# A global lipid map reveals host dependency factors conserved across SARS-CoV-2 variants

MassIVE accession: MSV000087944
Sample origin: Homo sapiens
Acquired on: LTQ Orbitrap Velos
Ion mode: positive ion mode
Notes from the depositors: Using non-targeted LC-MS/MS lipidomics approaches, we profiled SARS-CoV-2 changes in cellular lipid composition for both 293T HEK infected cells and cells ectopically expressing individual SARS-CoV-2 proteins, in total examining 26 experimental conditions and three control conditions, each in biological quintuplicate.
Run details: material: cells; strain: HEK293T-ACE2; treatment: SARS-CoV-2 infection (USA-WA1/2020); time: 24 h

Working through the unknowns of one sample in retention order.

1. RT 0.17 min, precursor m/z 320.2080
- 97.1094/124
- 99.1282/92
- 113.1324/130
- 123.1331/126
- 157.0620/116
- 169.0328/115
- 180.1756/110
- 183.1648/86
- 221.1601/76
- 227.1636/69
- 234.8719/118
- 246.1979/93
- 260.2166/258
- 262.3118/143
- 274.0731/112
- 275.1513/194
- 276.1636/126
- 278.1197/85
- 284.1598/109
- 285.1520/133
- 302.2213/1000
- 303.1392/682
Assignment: Precursor loses C2H7N to 275.1513. Small ions: 113.1324 C8H17+. No confident formula. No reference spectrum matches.

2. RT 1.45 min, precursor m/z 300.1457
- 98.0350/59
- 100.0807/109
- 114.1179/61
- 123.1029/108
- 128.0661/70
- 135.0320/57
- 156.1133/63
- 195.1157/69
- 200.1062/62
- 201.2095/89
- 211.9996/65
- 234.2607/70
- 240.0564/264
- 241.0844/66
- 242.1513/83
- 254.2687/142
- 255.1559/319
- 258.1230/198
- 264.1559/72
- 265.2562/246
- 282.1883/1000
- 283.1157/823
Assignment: Small ions: 156.1133 C7H14N3O+, 98.0350 C3H4N3O+. No confident formula. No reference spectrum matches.

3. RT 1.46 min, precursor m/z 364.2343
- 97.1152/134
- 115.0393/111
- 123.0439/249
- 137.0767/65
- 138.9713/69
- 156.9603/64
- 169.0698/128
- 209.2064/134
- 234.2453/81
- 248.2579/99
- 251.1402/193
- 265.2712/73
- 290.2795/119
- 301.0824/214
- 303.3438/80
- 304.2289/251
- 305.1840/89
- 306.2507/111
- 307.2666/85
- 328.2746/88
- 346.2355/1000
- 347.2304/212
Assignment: Small ions: 115.0393 C5H7O3+. No confident formula. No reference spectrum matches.

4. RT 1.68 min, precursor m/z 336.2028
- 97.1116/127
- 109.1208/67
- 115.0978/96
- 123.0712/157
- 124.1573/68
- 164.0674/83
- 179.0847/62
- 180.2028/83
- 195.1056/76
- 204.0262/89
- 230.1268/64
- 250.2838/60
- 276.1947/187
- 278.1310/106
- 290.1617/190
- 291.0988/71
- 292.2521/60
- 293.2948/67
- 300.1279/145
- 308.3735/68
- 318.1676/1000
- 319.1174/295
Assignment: Precursor loses C2H6O to 290.1617. Small ions: 115.0978 C4H11N4+. No confident formula. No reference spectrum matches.

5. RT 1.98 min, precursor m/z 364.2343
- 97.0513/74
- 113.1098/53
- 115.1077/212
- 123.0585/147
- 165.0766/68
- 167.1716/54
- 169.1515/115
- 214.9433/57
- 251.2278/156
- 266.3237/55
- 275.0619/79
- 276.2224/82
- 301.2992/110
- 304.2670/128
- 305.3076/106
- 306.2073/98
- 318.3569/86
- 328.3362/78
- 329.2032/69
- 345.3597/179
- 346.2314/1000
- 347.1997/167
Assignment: Small ions: 165.0766 C6H13O5+, 97.0513 C3H5N4+. No confident formula. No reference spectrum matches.

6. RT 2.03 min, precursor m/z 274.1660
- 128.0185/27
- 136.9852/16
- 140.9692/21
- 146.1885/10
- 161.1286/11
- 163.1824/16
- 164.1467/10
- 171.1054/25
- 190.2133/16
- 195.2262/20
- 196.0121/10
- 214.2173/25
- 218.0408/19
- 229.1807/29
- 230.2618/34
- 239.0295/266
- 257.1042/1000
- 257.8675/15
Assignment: The ion is C13H24NO5+. This scan alone may not settle the call. Some main peaks are unassigned, so the spectrum may be mixed.

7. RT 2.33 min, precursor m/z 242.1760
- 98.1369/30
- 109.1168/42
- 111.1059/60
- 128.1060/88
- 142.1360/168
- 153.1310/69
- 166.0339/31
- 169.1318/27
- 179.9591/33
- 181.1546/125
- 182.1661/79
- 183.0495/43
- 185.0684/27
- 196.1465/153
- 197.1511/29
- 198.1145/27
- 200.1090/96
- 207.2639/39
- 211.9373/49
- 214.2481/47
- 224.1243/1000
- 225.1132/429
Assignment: Tentative composition C13H24NO3+. Some main peaks are unassigned, so the spectrum may be mixed.

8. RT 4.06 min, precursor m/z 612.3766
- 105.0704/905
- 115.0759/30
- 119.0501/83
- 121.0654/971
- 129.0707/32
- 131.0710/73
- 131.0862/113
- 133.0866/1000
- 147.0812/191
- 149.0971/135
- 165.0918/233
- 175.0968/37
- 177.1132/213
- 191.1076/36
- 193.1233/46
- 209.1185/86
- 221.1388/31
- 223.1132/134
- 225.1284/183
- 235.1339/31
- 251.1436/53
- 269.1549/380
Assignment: Peaks explained: 269.1549 C18H21O2+, 177.1132 C8H17O4+, 165.0918 C10H13O2+, 133.0866 C6H13O3+, 121.0654 C8H9O+, 105.0704 C8H9+. Likely formula C32H50O10 ([M+NH4]+, ion C32H54NO10+).
Chance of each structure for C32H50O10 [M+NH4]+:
- CC(c1ccccc1)c1ccc(OCCOCCOCCOCCOCCOCCOCCOCCOCCO)cc1 (in silico), p=9%
- OCCOCCOCCOCCOCCOCCOCCOCCOCCOc1ccccc1CCc1ccccc1 (in silico), p=3%
- something else, p=88%
